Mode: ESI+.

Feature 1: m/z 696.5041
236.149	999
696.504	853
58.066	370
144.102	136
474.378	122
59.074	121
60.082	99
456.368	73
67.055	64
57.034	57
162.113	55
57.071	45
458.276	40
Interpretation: Fragments with one fitting formula: 162.113 C7H16NO3+, 144.102 C7H14NO2+. Collision energy 27.5.

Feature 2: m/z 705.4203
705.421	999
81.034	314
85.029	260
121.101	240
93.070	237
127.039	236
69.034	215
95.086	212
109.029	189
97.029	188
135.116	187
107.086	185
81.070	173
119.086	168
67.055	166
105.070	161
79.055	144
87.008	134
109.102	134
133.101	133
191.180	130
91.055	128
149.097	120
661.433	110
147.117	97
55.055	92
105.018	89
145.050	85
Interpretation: Candidate ion formulas, none certain: C39H61O11+ (score 0.68, explains 85%). Top candidate: [M+H]+ of C39H60O11. If C39H61O11+: fragment formulas: 661.433 C38H61O9+, 191.180 C14H23+, 149.097 C10H13O+, 147.117 C11H15+, 145.050 C6H9O4+, 135.116 C10H15+, 133.101 C10H13+, 127.039 C6H7O3+, 121.101 C9H13+, 119.086 C9H11+, 109.102 C8H13+, 109.029 C6H5O2+, 107.086 C8H11+, 105.070 C8H9+, 105.018 C3H5O4+, 97.029 C5H5O2+, 95.086 C7H11+, 93.070 C7H9+, 91.055 C7H7+, 87.008 C3H3O3+, 85.029 C4H5O2+, 81.070 C6H9+, 81.034 C5H5O+, 79.055 C6H7+, 69.034 C4H5O+, 67.055 C5H7+, 55.055 C4H7+. Collision energy 27.5.

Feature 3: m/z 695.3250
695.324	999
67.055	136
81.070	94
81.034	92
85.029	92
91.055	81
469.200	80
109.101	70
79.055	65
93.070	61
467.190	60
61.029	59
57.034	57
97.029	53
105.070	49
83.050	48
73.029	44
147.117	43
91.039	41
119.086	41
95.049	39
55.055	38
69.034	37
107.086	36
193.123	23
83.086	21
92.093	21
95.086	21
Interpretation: Fragments with one fitting formula: 147.117 C11H15+, 119.086 C9H11+, 109.101 C8H13+, 107.086 C8H11+, 105.070 C8H9+, 97.029 C5H5O2+, 95.086 C7H11+, 95.049 C6H7O+, 93.070 C7H9+, 91.055 C7H7+, 91.039 C3H7O3+, 85.029 C4H5O2+, 83.086 C6H11+, 81.070 C6H9+, 81.034 C5H5O+, 79.055 C6H7+, 73.029 C3H5O2+. Collision energy 27.5.

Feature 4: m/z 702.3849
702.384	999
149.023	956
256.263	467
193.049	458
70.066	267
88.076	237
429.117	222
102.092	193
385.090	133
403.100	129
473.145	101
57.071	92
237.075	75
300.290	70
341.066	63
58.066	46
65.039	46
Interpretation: Fragments with one fitting formula: 102.092 C5H12NO+, 88.076 C4H10NO+. Candidate ion formulas, none certain: C38H56NO11+ (score 0.50, explains 71%). Collision energy 27.5.

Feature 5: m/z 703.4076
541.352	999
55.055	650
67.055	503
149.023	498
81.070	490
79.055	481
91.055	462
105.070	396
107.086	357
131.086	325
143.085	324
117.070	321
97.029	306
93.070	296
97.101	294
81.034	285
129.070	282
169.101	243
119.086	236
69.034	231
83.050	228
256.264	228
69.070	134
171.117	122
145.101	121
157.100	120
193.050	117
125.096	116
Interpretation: Fragments with one fitting formula: 171.117 C13H15+, 169.101 C13H13+, 145.101 C11H13+, 143.085 C11H11+, 131.086 C10H11+, 129.070 C10H9+, 125.096 C8H13O+, 119.086 C9H11+, 117.070 C9H9+, 107.086 C8H11+, 105.070 C8H9+, 97.101 C7H13+, 97.029 C5H5O2+, 93.070 C7H9+, 91.055 C7H7+, 83.050 C5H7O+, 81.070 C6H9+, 81.034 C5H5O+, 79.055 C6H7+, 69.070 C5H9+, 69.034 C4H5O+. Collision energy 27.5.

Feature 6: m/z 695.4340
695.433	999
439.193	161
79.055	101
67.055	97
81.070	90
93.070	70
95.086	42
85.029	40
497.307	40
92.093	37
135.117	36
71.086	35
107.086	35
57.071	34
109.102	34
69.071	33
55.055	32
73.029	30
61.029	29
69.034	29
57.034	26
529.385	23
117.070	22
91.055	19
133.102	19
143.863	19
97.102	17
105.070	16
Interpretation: Fragments with one fitting formula: 135.117 C10H15+, 133.102 C10H13+, 117.070 C9H9+, 109.102 C8H13+, 107.086 C8H11+, 105.070 C8H9+, 95.086 C7H11+, 93.070 C7H9+, 85.029 C4H5O2+, 81.070 C6H9+, 61.029 C2H5O2+. Collision energy 27.5.

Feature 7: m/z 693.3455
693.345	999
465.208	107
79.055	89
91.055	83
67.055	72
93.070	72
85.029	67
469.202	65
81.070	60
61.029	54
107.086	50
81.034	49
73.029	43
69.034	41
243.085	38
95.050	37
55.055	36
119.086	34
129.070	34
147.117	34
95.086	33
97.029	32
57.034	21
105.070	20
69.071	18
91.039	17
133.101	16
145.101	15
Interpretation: C34H54NaO13+; most likely C34H54O13 as [M+Na]+. No structure assigned. Collision energy 27.5.
Assigned peaks: 55.055 C4H7+; 57.034 C3H5O+; 61.029 C2H5O2+; 67.055 C5H7+; 69.034 C4H5O+; 69.071 C5H9+; 73.029 C3H5O2+; 79.055 C6H7+; 81.034 C5H5O+; 81.070 C6H9+; 85.029 C4H5O2+; 91.039 C3H7O3+; 91.055 C7H7+; 93.070 C7H9+; 95.050 C6H7O+; 95.086 C7H11+; 97.029 C5H5O2+; 105.070 C8H9+; 107.086 C8H11+; 119.086 C9H11+; 129.070 C10H9+; 133.101 C10H13+; 145.101 C11H13+; 147.117 C11H15+; 243.085 C9H16NaO6+; 693.345 precursor

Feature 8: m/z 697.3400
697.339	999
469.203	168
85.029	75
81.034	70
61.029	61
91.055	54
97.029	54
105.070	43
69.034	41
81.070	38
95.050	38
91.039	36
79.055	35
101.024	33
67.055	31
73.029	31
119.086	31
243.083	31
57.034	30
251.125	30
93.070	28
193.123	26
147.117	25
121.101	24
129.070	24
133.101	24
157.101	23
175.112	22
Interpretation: A weak lead: MGDG 24:4;O4, C33H54O14, [M+Na]+. Collision energy 27.5.
Assigned peaks: 57.034 C3H5O+; 61.029 C2H5O2+; 67.055 C5H7+; 69.034 C4H5O+; 73.029 C3H5O2+; 79.055 C6H7+; 81.034 C5H5O+; 81.070 C6H9+; 85.029 C4H5O2+; 91.039 C3H7O3+; 91.055 C7H7+; 93.070 C7H9+; 95.050 C6H7O+; 97.029 C5H5O2+; 101.024 C4H5O3+; 105.070 C8H9+; 119.086 C9H11+; 121.101 C9H13+; 129.070 C10H9+; 133.101 C10H13+; 147.117 C11H15+; 157.101 C12H13+; 175.112 C12H15O+; 193.123 C12H17O2+; 243.083 C9H16NaO6+; 251.125 C12H20NaO4+; 469.203 C21H34NaO10+; 697.339 precursor

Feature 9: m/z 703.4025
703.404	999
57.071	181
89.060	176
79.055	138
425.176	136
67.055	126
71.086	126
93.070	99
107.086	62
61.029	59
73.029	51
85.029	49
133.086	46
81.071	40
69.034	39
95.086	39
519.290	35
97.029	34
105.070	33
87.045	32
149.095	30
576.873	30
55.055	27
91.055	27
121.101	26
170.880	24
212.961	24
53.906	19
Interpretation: Fragments with one fitting formula: 133.086 C6H13O3+, 121.101 C9H13+, 107.086 C8H11+, 105.070 C8H9+, 97.029 C5H5O2+, 95.086 C7H11+, 93.070 C7H9+, 91.055 C7H7+, 89.060 C4H9O2+, 87.045 C4H7O2+, 85.029 C4H5O2+, 79.055 C6H7+, 73.029 C3H5O2+, 71.086 C5H11+. Collision energy 27.5.

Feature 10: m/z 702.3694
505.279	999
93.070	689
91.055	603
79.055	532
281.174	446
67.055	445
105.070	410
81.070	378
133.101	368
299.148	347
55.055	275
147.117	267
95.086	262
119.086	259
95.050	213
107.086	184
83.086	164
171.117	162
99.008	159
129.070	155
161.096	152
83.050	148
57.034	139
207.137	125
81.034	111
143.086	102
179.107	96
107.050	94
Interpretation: A weak lead: MGDG 25:6;O4, C34H52O14, [M+NH4]+. Collision energy 27.5.
Assigned peaks: 55.055 C4H7+; 57.034 C3H5O+; 67.055 C5H7+; 79.055 C6H7+; 81.034 C5H5O+; 81.070 C6H9+; 83.050 C5H7O+; 83.086 C6H11+; 91.055 C7H7+; 93.070 C7H9+; 95.050 C6H7O+; 95.086 C7H11+; 99.008 C4H3O3+; 105.070 C8H9+; 107.050 C7H7O+; 107.086 C8H11+; 119.086 C9H11+; 129.070 C10H9+; 133.101 C10H13+; 143.086 C11H11+; 147.117 C11H15+; 161.096 C11H13O+; 171.117 C13H15+; 179.107 C11H15O2+; 281.174 C16H25O4+; 299.148 C15H23O6+; 505.279 C28H41O8+ (C6H15NO6 lost)

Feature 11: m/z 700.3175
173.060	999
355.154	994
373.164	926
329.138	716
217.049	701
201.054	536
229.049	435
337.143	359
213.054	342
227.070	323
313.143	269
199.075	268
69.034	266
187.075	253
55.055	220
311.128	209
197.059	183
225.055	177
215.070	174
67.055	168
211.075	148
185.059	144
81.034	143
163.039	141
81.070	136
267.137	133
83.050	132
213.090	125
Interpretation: Candidate ion formulas, none certain: C33H50NO15+ (score 0.77, explains 85%). Top candidate: [M+NH4]+ of C33H46O15. If C33H50NO15+: fragments: 373.164 C21H25O6+, 355.154 C21H23O5+, 337.143 C21H21O4+, 329.138 C19H21O5+, 313.143 C19H21O4+, 311.128 C19H19O4+, 229.049 C13H9O4+, 227.070 C14H11O3+, 225.055 C14H9O3+, 217.049 C12H9O4+, 215.070 C13H11O3+, 213.054 C13H9O3+, 211.075 C14H11O2+, 201.054 C12H9O3+, 199.075 C13H11O2+, 197.059 C13H9O2+, 187.075 C12H11O2+, 185.059 C12H9O2+, 173.060 C11H9O2+, 163.039 C9H7O3+, 83.050 C5H7O+, 81.070 C6H9+, 81.034 C5H5O+, 69.034 C4H5O+, 67.055 C5H7+, 55.055 C4H7+. Collision energy 27.5.

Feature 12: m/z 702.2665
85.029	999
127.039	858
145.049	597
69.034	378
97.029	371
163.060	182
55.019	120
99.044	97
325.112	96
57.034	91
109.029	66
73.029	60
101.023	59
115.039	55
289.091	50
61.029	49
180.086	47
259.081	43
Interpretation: Fragments with one fitting formula: 127.039 C6H7O3+, 115.039 C5H7O3+, 109.029 C6H5O2+, 101.023 C4H5O3+, 99.044 C5H7O2+, 97.029 C5H5O2+, 85.029 C4H5O2+. Collision energy 27.5.

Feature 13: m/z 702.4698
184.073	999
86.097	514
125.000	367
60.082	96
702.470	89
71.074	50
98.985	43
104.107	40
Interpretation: Tentative composition C37H69NO9P+. Collision energy 27.5.
Assigned peaks: 60.082 C3H10N+; 86.097 C5H12N+; 98.985 H4O4P+; 104.107 C5H14NO+; 125.000 C2H6O4P+; 184.073 C5H15NO4P+; 702.470 precursor

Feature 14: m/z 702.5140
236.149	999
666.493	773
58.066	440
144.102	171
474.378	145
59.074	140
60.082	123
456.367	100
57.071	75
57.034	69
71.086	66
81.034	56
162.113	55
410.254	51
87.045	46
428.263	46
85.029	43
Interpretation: Losses from the precursor: 2 H2O to 666.493. Fragments with one fitting formula: 162.113 C7H16NO3+, 144.102 C7H14NO2+, 81.034 C5H5O+. Collision energy 27.5.

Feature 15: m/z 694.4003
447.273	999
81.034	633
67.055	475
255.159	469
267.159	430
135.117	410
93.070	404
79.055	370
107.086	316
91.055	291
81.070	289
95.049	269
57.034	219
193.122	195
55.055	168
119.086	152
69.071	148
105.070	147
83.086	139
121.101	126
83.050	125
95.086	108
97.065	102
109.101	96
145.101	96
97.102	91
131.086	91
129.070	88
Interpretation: C33H60NO14+; most likely C33H56O14 as [M+NH4]+. No structure assigned. Collision energy 27.5.
Assigned peaks: 55.055 C4H7+; 57.034 C3H5O+; 67.055 C5H7+; 69.071 C5H9+; 79.055 C6H7+; 81.034 C5H5O+; 81.070 C6H9+; 83.050 C5H7O+; 83.086 C6H11+; 91.055 C7H7+; 93.070 C7H9+; 95.049 C6H7O+; 95.086 C7H11+; 97.065 C6H9O+; 97.102 C7H13+; 105.070 C8H9+; 107.086 C8H11+; 109.101 C8H13+; 119.086 C9H11+; 121.101 C9H13+; 129.070 C10H9+; 131.086 C10H11+; 135.117 C10H15+; 145.101 C11H13+; 193.122 C12H17O2+; 255.159 C14H23O4+; 267.159 C15H23O4+

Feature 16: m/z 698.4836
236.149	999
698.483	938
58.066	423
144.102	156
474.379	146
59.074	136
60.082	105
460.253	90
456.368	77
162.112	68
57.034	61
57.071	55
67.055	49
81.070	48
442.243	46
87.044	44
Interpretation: Fragments with one fitting formula: 162.112 C7H16NO3+, 144.102 C7H14NO2+. Collision energy 27.5.

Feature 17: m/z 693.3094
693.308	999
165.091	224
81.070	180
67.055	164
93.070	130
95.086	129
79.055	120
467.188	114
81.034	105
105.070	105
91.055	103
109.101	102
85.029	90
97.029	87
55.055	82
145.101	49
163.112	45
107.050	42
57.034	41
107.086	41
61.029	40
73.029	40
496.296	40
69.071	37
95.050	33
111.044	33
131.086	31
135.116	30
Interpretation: Fragments with one fitting formula: 163.112 C11H15O+, 145.101 C11H13+, 135.116 C10H15+, 131.086 C10H11+, 111.044 C6H7O2+, 109.101 C8H13+, 107.086 C8H11+, 107.050 C7H7O+, 105.070 C8H9+, 97.029 C5H5O2+, 95.086 C7H11+, 95.050 C6H7O+, 93.070 C7H9+, 91.055 C7H7+, 85.029 C4H5O2+, 81.070 C6H9+, 81.034 C5H5O+, 73.029 C3H5O2+. Collision energy 27.5.

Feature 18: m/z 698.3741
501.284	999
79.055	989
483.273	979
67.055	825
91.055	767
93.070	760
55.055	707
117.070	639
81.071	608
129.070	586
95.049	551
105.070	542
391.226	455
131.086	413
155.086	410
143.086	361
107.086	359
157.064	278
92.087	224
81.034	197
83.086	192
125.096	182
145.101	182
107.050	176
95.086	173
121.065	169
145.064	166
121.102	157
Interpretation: Tentative composition C35H56NO13+. Collision energy 27.5.
Assigned peaks: 55.055 C4H7+; 67.055 C5H7+; 79.055 C6H7+; 81.034 C5H5O+; 81.071 C6H9+; 83.086 C6H11+; 91.055 C7H7+; 93.070 C7H9+; 95.049 C6H7O+; 95.086 C7H11+; 105.070 C8H9+; 107.050 C7H7O+; 107.086 C8H11+; 117.070 C9H9+; 121.065 C8H9O+; 121.102 C9H13+; 125.096 C8H13O+; 129.070 C10H9+; 131.086 C10H11+; 143.086 C11H11+; 145.064 C10H9O+; 145.101 C11H13+; 155.086 C12H11+; 157.064 C11H9O+; 501.284 C29H41O7+ (C6H15NO6 lost)

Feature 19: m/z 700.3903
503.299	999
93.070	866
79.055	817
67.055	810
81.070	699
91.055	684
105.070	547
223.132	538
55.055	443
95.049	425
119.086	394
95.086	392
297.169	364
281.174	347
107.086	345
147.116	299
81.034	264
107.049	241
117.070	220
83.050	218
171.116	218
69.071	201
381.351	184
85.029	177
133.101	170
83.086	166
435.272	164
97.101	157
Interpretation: C35H58NO13+; most likely C35H54O13 as [M+NH4]+. No structure assigned. Collision energy 27.5.
Assigned peaks: 55.055 C4H7+; 67.055 C5H7+; 69.071 C5H9+; 79.055 C6H7+; 81.034 C5H5O+; 81.070 C6H9+; 83.050 C5H7O+; 83.086 C6H11+; 85.029 C4H5O2+; 91.055 C7H7+; 93.070 C7H9+; 95.049 C6H7O+; 95.086 C7H11+; 97.101 C7H13+; 105.070 C8H9+; 107.049 C7H7O+; 107.086 C8H11+; 117.070 C9H9+; 119.086 C9H11+; 133.101 C10H13+; 147.116 C11H15+; 171.116 C13H15+; 223.132 C13H19O3+; 281.174 C16H25O4+; 297.169 C16H25O5+; 381.351 C28H45+; 503.299 C29H43O7+ (C6H15NO6 lost)

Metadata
Study organism: Alsophila spinulosa
Mass spectrometer: Q Exactive
Project: Reference metabolome of Alsophila spinulosa, several tissues, redundant spectra removed
